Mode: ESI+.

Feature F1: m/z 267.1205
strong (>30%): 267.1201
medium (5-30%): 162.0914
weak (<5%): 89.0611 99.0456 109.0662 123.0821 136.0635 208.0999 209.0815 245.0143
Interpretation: Ion formula probably C12H20NaO5+. A better scan would help confirm this. Observed at 1.2 min.

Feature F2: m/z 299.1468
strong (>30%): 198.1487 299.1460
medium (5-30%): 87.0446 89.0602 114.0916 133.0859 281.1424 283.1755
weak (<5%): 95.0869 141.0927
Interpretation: Composition C13H24NaO6+; not identified further. A better scan would help confirm this. Observed at 1.2 min.

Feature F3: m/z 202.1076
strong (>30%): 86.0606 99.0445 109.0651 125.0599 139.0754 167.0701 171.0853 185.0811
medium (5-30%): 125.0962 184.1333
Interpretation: Composition C9H16NO4+; not identified further. May be an in-source fragment. Confidence 0.99. Observed at 1.0 min.
Fragment ions: 99.0445: C5H7O2+; 109.0651: C7H9O+ (loss of C2H7NO3); 125.0599: C7H9O2+ (loss of C2H7NO2); 125.0962: C8H13O+ (loss of CH3NO3); 139.0754: C8H11O2+ (loss of CH5NO2); 167.0701: C9H11O3+ (loss of H2O + NH3); 185.0811: C9H13O4+ (loss of NH3)

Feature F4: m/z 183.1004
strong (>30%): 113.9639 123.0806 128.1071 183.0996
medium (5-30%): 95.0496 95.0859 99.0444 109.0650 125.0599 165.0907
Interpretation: Mass differences fit H2O to 165.0907, C2H4O2 to 123.0806. By mass alone: 125.0599 C7H9O2+, 123.0806 C8H11O+, 109.0650 C7H9O+, 99.0444 C5H7O2+, 95.0859 C7H11+, 95.0496 C6H7O+. No confident formula. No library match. Observed at 1.2 min.

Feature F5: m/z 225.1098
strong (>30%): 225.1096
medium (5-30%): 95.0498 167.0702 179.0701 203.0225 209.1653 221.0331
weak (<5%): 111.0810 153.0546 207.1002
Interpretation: Likely formula C10H18O4 ([M+Na]+, ion C10H18NaO4+). Observed at 1.0 min.

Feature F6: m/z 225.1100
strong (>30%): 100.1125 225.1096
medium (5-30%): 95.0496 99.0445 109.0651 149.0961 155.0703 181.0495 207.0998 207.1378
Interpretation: Ion formula probably C10H18NaO4+. Confidence 0.74. Observed at 1.4 min.
Fragment ions: 95.0496: C6H7O+; 99.0445: C5H7O2+; 109.0651: C7H9O+; 149.0961: C10H13O+ (loss of H5NaO3); 155.0703: C8H11O3+ (loss of C2H7NaO); 207.0998: C10H16NaO3+ (loss of H2O); 225.1096: C10H18NaO4+ precursor

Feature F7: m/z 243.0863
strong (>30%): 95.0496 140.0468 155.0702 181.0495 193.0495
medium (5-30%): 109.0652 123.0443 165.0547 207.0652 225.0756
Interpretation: [M+H]+ of C11H14O6; best candidate, uncertain: 2,3-dihydroxy-1-(4-hydroxy-3,5-dimethoxyphenyl)propan-1-one, COc1cc(C(=O)C(O)CO)cc(OC)c1O. Confidence 0.60. Observed at 1.4 min.
Fragment ions: 95.0496: C6H7O+; 109.0652: C7H9O+; 123.0443: C7H7O2+; 140.0468: C7H8O3+•; 155.0702: C8H11O3+ (loss of C3H4O3); 165.0547: C9H9O3+ (loss of C2H6O3); 181.0495: C9H9O4+ (loss of C2H6O2); 193.0495: C10H9O4+ (loss of CH6O2); 207.0652: C11H11O4+ (loss of 2 H2O); 225.0756: C11H13O5+ (loss of H2O)
Ranked candidates for C11H14O6 [M+H]+: 2,3-dihydroxy-1-(4-hydroxy-3,5-dimethoxyphenyl)propan-1-one, COc1cc(C(=O)C(O)CO)cc(OC)c1O: 60%; methyl 2-hydroxy-2-(4-hydroxy-3,5-dimethoxyphenyl)acetate, COC(=O)C(O)c1cc(OC)c(O)c(OC)c1: 3%; something else: 37%

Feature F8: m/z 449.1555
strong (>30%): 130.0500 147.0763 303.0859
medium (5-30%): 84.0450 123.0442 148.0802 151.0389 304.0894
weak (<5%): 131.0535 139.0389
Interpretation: Likely formula C21H24N2O9 ([M+H]+, ion C21H25N2O9+). Confidence 0.88. Observed at 1.3 min.
Fragment ions: 84.0450: C4H6NO+; 123.0442: C7H7O2+; 130.0500: C5H8NO3+; 139.0389: C7H7O3+; 147.0763: C5H11N2O3+; 151.0389: C8H7O3+; 303.0859: C16H15O6+
Ranked candidates for C21H24N2O9 [M+H]+: NC(=O)CCC(NCc1c(O)cc(O)c2c1OC(c1ccc(O)c(O)c1)C(O)C2)C(=O)O (in silico): 15%; something else: 85%

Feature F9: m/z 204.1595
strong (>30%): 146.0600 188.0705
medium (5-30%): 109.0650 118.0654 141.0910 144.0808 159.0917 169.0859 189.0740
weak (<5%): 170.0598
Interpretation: Ion formula probably C10H22NO3+. A better scan would help confirm this. Much of the strong signal is not assigned to this ion. Observed at 1.2 min.

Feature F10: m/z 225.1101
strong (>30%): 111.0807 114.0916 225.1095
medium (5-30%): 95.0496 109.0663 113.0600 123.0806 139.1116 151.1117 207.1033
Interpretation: Ion formula probably C10H18NaO4+. Confidence 0.85. Observed at 1.2 min.
Fragment ions: 95.0496: C6H7O+; 111.0807: C7H11O+; 113.0600: C6H9O2+; 123.0806: C8H11O+; 139.1116: C9H15O+ (loss of CH3NaO3); 151.1117: C10H15O+ (loss of H3NaO3); 225.1095: C10H18NaO4+ precursor
Ranked candidates for C10H18O4 [M+Na]+: Sebacic acid, O=C(O)CCCCCCCCC(=O)O: 12%; something else: 88%

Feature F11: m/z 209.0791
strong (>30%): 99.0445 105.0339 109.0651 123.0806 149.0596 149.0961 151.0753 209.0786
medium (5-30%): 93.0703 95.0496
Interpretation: Likely formula C9H14O4 ([M+Na]+, ion C9H14NaO4+). A better scan would help confirm this. Confidence 0.74. Observed at 1.3 min.
Fragment ions: 93.0703: C7H9+; 95.0496: C6H7O+; 99.0445: C5H7O2+; 105.0339: C7H5O+; 109.0651: C7H9O+; 123.0806: C8H11O+ (loss of CH3NaO3); 149.0596: C9H9O2+ (loss of H5NaO2); 151.0753: C9H11O2+ (loss of H3NaO2); 209.0786: C9H14NaO4+ precursor

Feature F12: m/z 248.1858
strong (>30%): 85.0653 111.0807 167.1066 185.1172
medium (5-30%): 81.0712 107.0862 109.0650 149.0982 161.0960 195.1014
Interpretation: Likely formula C12H22O4 ([M+NH4]+, ion C12H26NO4+). Confidence 0.82. Observed at 1.3 min.
Fragment ions: 85.0653: C5H9O+; 107.0862: C8H11+; 109.0650: C7H9O+; 111.0807: C7H11O+; 167.1066: C10H15O2+ (loss of C2H11NO2); 185.1172: C10H17O3+ (loss of C2H9NO)

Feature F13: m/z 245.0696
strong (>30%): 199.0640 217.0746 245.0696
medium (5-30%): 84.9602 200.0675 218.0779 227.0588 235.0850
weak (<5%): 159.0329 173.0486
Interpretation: Likely metal adduct ion. Confidence 0.85. Observed at 1.0 min.

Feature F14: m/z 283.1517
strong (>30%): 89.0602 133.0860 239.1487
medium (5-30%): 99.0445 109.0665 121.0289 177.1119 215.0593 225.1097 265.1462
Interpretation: By mass alone: 99.0445 C5H7O2+, 89.0602 C4H9O2+. No confident formula. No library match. Observed at 1.2 min.

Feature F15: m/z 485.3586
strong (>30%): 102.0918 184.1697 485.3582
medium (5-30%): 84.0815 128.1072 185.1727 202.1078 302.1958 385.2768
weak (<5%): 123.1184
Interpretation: [M+H]+ of C26H48N2O6; best candidate, uncertain: CC1(C)CC(OC(=O)CCC(=O)OC2CC(C)(C)N(CCO)C(C)(C)C2)CC(C)(C)N1CCO. Confidence 0.69. Observed at 1.2 min.
Fragment ions: 84.0815: C5H10N+; 102.0918: C5H12NO+; 128.1072: C7H14NO+; 184.1697: C11H22NO+; 202.1078: C9H16NO4+; 302.1958: C15H28NO5+; 485.3582: C26H49N2O6+ precursor
Ranked candidates for C26H48N2O6 [M+H]+: CC1(C)CC(OC(=O)CCC(=O)OC2CC(C)(C)N(CCO)C(C)(C)C2)CC(C)(C)N1CCO: 69%; CCON1C(C)(C)CC(OC(=O)CCC(=O)OC2CC(C)(C)N(OCC)C(C)(C)C2)CC1(C)C: 4%; something else: 27%

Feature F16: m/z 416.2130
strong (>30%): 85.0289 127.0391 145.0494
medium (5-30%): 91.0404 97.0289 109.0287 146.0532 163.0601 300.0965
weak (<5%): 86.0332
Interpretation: [M+NH4]+ of C16H30O11; a weak lead is CCCCOC1OC(CO)C(OC2OC(CO)C(O)C(O)C2O)C(O)C1O or something close to it. Confidence 0.52. Observed at 1.3 min.
Fragment ions: 85.0289: C4H5O2+; 97.0289: C5H5O2+; 109.0287: C6H5O2+; 127.0391: C6H7O3+; 145.0494: C6H9O4+; 163.0601: C6H11O5+
Ranked candidates for C16H30O11 [M+NH4]+: CCCCOC1OC(CO)C(OC2OC(CO)C(O)C(O)C2O)C(O)C1O: 34%; something else: 66%

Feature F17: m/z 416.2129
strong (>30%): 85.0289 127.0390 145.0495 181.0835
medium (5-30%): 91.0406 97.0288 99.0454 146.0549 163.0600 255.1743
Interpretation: [M+NH4]+ of C16H30O11; a weak lead is CCCCOC1OC(CO)C(OC2OC(CO)C(O)C(O)C2O)C(O)C1O or something close to it. Confidence 0.52. Observed at 1.2 min.
Fragment ions: 85.0289: C4H5O2+; 97.0288: C5H5O2+; 127.0390: C6H7O3+; 145.0495: C6H9O4+; 163.0600: C6H11O5+
Ranked candidates for C16H30O11 [M+NH4]+: CCCCOC1OC(CO)C(OC2OC(CO)C(O)C(O)C2O)C(O)C1O: 34%; something else: 66%

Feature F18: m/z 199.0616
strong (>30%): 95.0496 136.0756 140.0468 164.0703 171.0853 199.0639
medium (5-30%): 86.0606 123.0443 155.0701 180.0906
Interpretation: By mass alone: 123.0443 C7H7O2+, 95.0496 C6H7O+. No confident formula. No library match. Observed at 1.0 min.

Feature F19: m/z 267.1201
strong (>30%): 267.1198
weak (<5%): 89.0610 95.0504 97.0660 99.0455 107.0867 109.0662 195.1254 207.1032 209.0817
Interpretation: Ion formula probably C12H20NaO5+. A better scan would help confirm this. Observed at 1.3 min.

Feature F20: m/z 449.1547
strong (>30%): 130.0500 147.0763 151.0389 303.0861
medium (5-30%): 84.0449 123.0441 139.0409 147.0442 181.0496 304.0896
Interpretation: Likely formula C21H24N2O9 ([M+H]+, ion C21H25N2O9+). Confidence 0.88. Observed at 1.1 min.
Fragment ions: 84.0449: C4H6NO+; 123.0441: C7H7O2+; 130.0500: C5H8NO3+; 147.0442: C9H7O2+; 147.0763: C5H11N2O3+; 151.0389: C8H7O3+; 181.0496: C9H9O4+; 303.0861: C16H15O6+
Ranked candidates for C21H24N2O9 [M+H]+: NC(=O)CCC(NCc1c(O)cc(O)c2c1OC(c1ccc(O)c(O)c1)C(O)C2)C(=O)O (in silico): 15%; something else: 85%

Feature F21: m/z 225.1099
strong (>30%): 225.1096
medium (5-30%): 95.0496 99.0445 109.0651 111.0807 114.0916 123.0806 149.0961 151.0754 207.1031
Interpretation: Ion formula probably C10H18NaO4+. A better scan would help confirm this. Confidence 0.83. Observed at 1.3 min.
Fragment ions: 95.0496: C6H7O+; 99.0445: C5H7O2+; 109.0651: C7H9O+; 111.0807: C7H11O+; 123.0806: C8H11O+; 149.0961: C10H13O+ (loss of H5NaO3); 151.0754: C9H11O2+ (loss of CH7NaO2); 225.1096: C10H18NaO4+ precursor

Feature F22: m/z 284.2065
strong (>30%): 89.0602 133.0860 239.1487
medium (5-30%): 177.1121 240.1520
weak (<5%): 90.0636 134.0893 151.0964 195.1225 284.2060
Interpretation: [M+NH4]+ of C12H26O6; best candidate, uncertain: 3,6,9,12,15-Pentaoxaheptadecan-1-ol, CCOCCOCCOCCOCCOCCO. Confidence 0.55. Observed at 1.0 min.
Fragment ions: 89.0602: C4H9O2+; 151.0964: C6H15O4+; 239.1487: C10H23O6+ (loss of C2H7N); 284.2060: C12H30NO6+ precursor
Ranked candidates for C12H26O6 [M+NH4]+: 3,6,9,12,15-Pentaoxaheptadecan-1-ol, CCOCCOCCOCCOCCOCCO: 55%; something else: 45%

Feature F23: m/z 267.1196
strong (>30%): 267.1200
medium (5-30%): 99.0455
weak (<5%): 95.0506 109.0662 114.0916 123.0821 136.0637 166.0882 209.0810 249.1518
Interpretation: No confident formula. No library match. Observed at 1.1 min.

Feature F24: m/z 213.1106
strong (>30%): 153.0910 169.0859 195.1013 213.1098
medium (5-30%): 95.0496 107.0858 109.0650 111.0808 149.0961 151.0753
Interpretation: Ion formula probably C9H18NaO4+. The call may need more than this one scan. Observed at 1.4 min.

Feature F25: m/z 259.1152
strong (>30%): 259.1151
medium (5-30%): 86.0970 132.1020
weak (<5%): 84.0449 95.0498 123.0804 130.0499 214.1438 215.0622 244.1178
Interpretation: By mass alone: 95.0498 C6H7O+, 86.0970 C5H12N+, 84.0449 C4H6NO+. No confident formula. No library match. Observed at 1.3 min.

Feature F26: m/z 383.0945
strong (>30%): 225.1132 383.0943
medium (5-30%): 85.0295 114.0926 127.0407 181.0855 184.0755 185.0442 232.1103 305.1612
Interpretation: Likely formula C15H20O10 ([M+Na]+, ion C15H20NaO10+). A better scan would help confirm this. Confidence 0.90. Observed at 1.2 min.
Fragment ions: 85.0295: C4H5O2+; 181.0855: C10H13O3+; 185.0442: C8H9O5+; 225.1132: C12H17O4+; 383.0943: C15H20NaO10+ precursor
Ranked candidates for C15H20O10 [M+Na]+: Benzoic acid + 1O, 2MeO, O-Hex, COc1cc(C(=O)OC2OC(CO)C(O)C(O)C2O)cc(OC)c1O: 8%; Glucosyringic acid, COc1cc(C(=O)O)cc(OC)c1OC1OC(CO)C(O)C(O)C1O: 6%; something else: 86%

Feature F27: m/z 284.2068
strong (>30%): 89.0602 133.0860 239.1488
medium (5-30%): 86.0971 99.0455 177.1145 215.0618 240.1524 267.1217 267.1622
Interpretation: Likely formula C12H26O6 ([M+NH4]+, ion C12H30NO6+). A better scan would help confirm this. Confidence 0.71. Observed at 1.2 min.
Fragment ions: 89.0602: C4H9O2+; 239.1488: C10H23O6+ (loss of C2H7N)

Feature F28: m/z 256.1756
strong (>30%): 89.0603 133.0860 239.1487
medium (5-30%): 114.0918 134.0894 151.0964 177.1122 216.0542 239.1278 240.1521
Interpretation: [M+NH4]+ of C10H22O6; best candidate, uncertain: pentaethylene glycol, OCCOCCOCCOCCOCCO. Confidence 0.52. Observed at 1.1 min.
Fragment ions: 89.0603: C4H9O2+; 151.0964: C6H15O4+; 177.1122: C8H17O4+ (loss of C2H9NO2); 239.1487: C10H23O6+ (loss of NH3)
Ranked candidates for C10H22O6 [M+NH4]+: pentaethylene glycol, OCCOCCOCCOCCOCCO: 52%; something else: 48%

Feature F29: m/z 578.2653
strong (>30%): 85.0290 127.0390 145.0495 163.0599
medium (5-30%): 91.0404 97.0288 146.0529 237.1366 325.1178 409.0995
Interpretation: [M+NH4]+ of C22H40O16; a weak lead is CCCCOC1OC(COC2OC(COC3OC(CO)C(O)C(O)C3O)C(O)C(O)C2O)C(O)C(O)C1O or something close to it. Confidence 0.50. Observed at 1.3 min.
Fragment ions: 85.0290: C4H5O2+; 97.0288: C5H5O2+; 127.0390: C6H7O3+; 145.0495: C6H9O4+; 163.0599: C6H11O5+

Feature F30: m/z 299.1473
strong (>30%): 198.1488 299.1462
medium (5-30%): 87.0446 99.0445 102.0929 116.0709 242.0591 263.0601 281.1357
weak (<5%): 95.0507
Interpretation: Ion formula probably C13H24NaO6+. A better scan would help confirm this. Observed at 1.4 min.

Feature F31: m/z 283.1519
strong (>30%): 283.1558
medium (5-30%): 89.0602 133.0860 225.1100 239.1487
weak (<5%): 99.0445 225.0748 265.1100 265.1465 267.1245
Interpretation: By mass alone: 99.0445 C5H7O2+, 89.0602 C4H9O2+. No confident formula. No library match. Observed at 1.3 min.

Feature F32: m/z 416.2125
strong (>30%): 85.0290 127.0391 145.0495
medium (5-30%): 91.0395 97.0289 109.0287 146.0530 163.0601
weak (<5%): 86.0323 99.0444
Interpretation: [M+NH4]+ of C16H30O11; a weak lead is CCCCOC1OC(CO)C(OC2OC(CO)C(O)C(O)C2O)C(O)C1O or something close to it. Confidence 0.52. Observed at 1.4 min.
Fragment ions: 85.0290: C4H5O2+; 91.0395: C3H7O3+; 97.0289: C5H5O2+; 109.0287: C6H5O2+; 127.0391: C6H7O3+; 145.0495: C6H9O4+; 163.0601: C6H11O5+
Ranked candidates for C16H30O11 [M+NH4]+: CCCCOC1OC(CO)C(OC2OC(CO)C(O)C(O)C2O)C(O)C1O: 34%; something else: 66%

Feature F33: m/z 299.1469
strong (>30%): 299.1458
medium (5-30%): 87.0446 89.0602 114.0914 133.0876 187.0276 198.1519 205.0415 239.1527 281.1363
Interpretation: Ion formula probably C13H24NaO6+. A better scan would help confirm this. Observed at 1.0 min.

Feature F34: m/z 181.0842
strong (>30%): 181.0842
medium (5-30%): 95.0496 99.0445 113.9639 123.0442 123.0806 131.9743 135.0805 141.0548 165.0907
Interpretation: Ion formula probably C8H14NaO3+. The call may need more than this one scan. Observed at 1.2 min.

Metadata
Listed for the study as a whole: Homo sapiens, environmental samples
Mass spectrometer: Orbitrap (Q-Exactive)
Preparation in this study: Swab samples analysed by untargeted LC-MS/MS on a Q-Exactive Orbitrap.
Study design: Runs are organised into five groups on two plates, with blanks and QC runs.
Material: swab
Accession: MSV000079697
